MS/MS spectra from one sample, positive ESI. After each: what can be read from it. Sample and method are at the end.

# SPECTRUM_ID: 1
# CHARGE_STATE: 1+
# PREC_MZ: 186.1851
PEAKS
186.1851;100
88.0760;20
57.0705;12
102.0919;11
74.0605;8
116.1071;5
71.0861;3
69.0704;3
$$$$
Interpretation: Likely undecanamide, CCCCCCCCCCC(N)=O or a close isomer (C11H23NO, [M+H]+). Likely class: Fatty Acyls. Retention 316 s.
Annotated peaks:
186.1851 C11H24NO+ (precursor)
116.1071 C6H14NO+ (loss of C5H10)
102.0919 C5H12NO+ (loss of C6H12)
88.0760 C4H10NO+ (loss of C7H14)
74.0605 C3H8NO+
71.0861 C5H11+
69.0704 C5H9+
57.0705 C4H9+
Ranked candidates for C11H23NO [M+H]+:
undecanamide, CCCCCCCCCCC(N)=O: 0.72
none of these: 0.28

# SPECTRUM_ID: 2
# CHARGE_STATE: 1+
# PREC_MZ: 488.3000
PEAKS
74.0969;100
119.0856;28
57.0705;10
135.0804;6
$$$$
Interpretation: Ion formula probably C28H42NO6+. A better scan would help confirm this. Retention 316 s.
Annotated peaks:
135.0804 C9H11O+
119.0856 C9H11+
74.0969 C4H12N+
57.0705 C4H9+

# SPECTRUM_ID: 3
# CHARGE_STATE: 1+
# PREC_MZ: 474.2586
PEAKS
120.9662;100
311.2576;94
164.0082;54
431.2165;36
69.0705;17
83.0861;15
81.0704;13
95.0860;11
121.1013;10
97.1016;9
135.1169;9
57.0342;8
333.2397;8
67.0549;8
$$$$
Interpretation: Ion formula C21H42NNaO7P+; adduct and structure open. Another ion of the same compound would help confirm this. Retention 317 s.
Annotated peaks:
431.2165 C19H37NaO7P+ (loss of C2H5N)
333.2397 C19H34NaO3+
311.2576 C19H35O3+
164.0082 C2H8NNaO4P+
135.1169 C10H15+
121.1013 C9H13+
97.1016 C7H13+
95.0860 C7H11+
83.0861 C6H11+
81.0704 C6H9+
69.0705 C5H9+
67.0549 C5H7+
57.0342 C3H5O+

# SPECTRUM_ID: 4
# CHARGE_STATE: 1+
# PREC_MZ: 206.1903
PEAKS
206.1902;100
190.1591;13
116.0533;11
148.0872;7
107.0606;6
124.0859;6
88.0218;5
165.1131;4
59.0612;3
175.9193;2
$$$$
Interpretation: Ion C14H24N+, likely [M+H]+ of C14H23N; structure open. Retention 319 s.

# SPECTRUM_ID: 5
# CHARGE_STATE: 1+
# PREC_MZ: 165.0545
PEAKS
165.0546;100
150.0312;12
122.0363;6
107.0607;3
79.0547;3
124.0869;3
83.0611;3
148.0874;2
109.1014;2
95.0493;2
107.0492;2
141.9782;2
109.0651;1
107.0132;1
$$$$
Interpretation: Neutral losses: C3H2O3 to 79.0547. Ranked ion formulas (unconfirmed): C9H9O3+ (53% of fragment height). Under C9H9O3+: fragments: 109.0651 C7H9O+, 107.0492 C7H7O+, 95.0493 C6H7O+, 79.0547 C6H7+. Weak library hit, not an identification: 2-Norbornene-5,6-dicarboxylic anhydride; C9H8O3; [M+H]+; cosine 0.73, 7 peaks. Retention 320 s.

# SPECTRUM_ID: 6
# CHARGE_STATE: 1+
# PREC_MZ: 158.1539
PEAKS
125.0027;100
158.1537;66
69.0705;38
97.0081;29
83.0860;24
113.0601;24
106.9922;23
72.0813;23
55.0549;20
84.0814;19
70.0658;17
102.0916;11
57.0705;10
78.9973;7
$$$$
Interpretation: Ion C9H20NO+, likely [M+H]+ of C9H19NO; structure open. Retention 322 s.

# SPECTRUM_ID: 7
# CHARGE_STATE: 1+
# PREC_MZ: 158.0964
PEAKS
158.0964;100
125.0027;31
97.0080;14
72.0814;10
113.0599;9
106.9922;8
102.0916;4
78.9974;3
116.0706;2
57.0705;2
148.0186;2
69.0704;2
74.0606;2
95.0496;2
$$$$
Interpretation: Ion formula probably C11H12N+. Possibly formed in the source. Retention 324 s.

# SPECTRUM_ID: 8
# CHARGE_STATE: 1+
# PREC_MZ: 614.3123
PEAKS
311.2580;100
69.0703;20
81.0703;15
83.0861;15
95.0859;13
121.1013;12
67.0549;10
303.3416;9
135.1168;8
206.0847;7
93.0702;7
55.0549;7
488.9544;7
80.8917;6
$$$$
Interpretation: By mass alone: 135.1168 C10H15+, 121.1013 C9H13+, 95.0859 C7H11+, 93.0702 C7H9+, 81.0703 C6H9+, 69.0703 C5H9+. Ranked ion formulas (unconfirmed): C37H44NO7+ (55% of fragment height). Retention 324 s.

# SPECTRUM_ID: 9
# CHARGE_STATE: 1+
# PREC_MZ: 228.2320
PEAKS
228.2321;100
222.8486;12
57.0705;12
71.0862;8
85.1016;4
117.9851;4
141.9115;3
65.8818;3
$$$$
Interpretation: Ion formula C14H30NO+; adduct and structure open. Retention 325 s.
Annotated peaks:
228.2321 C14H30NO+ (precursor)
85.1016 C6H13+
71.0862 C5H11+
57.0705 C4H9+

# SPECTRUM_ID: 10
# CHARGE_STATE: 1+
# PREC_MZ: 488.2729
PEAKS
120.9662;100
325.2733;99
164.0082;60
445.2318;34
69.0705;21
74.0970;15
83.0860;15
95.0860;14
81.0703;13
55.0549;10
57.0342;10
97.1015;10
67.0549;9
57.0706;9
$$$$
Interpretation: Ion formula C22H44NNaO7P+; adduct and structure open. Likely class: Glycerophospholipids. Retention 328 s.
Annotated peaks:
445.2318 C20H39NaO7P+ (loss of C2H5N)
325.2733 C20H37O3+
164.0082 C2H8NNaO4P+
97.1015 C7H13+
95.0860 C7H11+
83.0860 C6H11+
81.0703 C6H9+
74.0970 C4H12N+
69.0705 C5H9+
67.0549 C5H7+
57.0706 C4H9+
57.0342 C3H5O+
55.0549 C4H7+

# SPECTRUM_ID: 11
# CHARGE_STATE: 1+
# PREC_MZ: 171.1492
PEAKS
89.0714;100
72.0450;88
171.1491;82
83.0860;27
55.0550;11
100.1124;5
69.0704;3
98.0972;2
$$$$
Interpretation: Ion C9H19N2O+, likely [M+H]+ of C9H18N2O; structure open. Retention 328 s.
Annotated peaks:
171.1491 C9H19N2O+ (precursor)
100.1124 C6H14N+ (loss of C3H5NO)
89.0714 C3H9N2O+ (loss of C6H10)
83.0860 C6H11+ (loss of C3H8N2O)
72.0450 C3H6NO+ (loss of C6H13N)
55.0550 C4H7+
Ranked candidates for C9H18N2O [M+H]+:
3-Cyclohexyl-1,1-dimethylurea, CN(C)C(=O)NC1CCCCC1: 0.28
none of these: 0.72

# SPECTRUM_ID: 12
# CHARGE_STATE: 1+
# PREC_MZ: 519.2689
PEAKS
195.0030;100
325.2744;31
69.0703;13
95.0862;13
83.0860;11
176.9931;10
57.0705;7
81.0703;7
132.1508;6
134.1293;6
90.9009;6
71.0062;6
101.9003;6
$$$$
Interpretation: Ion C23H45NaO9P+, likely [M+Na]+ of C23H45O9P; structure open. Likely class: Glycerophospholipids. Retention 332 s.
Annotated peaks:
325.2744 C20H37O3+
195.0030 C3H9NaO6P+
176.9931 C3H7NaO5P+
95.0862 C7H11+
83.0860 C6H11+
81.0703 C6H9+
69.0703 C5H9+
57.0705 C4H9+

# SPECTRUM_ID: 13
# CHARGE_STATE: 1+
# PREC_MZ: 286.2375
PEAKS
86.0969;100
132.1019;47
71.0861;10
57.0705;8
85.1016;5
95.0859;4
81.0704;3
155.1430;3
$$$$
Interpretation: [M+H]+ of C16H31NO3; a weak lead is 2-(decanoylamino)hexanoic acid, CCCCCCCCCC(=O)NC(CCCC)C(=O)O or something close to it. Likely class: Carboxylic acids and derivatives. Retention 332 s.
Annotated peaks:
132.1019 C6H14NO2+
95.0859 C7H11+
86.0969 C5H12N+
85.1016 C6H13+
71.0861 C5H11+
57.0705 C4H9+
Ranked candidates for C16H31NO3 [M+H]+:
Leu-C10:0, CCCCCCCCCC(=O)NC(CC(C)C)C(=O)O: 0.30
2-(decanoylamino)hexanoic acid, CCCCCCCCCC(=O)NC(CCCC)C(=O)O: 0.04
2-(decanoylamino)-3-methylpentanoic acid, CCCCCCCCCC(=O)NC(C(=O)O)C(C)CC (in silico): 0.03
none of these: 0.63

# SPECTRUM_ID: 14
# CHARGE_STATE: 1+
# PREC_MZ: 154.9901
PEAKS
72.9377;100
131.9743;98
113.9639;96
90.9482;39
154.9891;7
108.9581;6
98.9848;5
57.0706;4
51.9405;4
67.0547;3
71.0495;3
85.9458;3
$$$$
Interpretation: Reads as inorganic or metal-containing ion. Retention 333 s.

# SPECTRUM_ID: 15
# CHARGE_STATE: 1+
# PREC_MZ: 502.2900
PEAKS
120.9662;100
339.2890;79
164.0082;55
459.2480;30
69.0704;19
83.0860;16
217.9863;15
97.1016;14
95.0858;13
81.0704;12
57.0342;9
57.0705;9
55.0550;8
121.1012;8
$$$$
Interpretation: Ion formula C23H46NNaO7P+; adduct and structure open. Likely class: Glycerophospholipids. Retention 335 s.
Annotated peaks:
459.2480 C21H41NaO7P+ (loss of C2H5N)
339.2890 C21H39O3+
164.0082 C2H8NNaO4P+
121.1012 C9H13+
97.1016 C7H13+
95.0858 C7H11+
83.0860 C6H11+
81.0704 C6H9+
69.0704 C5H9+
57.0705 C4H9+
57.0342 C3H5O+
55.0550 C4H7+

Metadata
Source: Escherichia coli
Acquired on: Q Exactive HF
Preparation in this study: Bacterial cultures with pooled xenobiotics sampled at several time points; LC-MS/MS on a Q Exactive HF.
Method: Q Exactive HF
Time: time point 5
Title: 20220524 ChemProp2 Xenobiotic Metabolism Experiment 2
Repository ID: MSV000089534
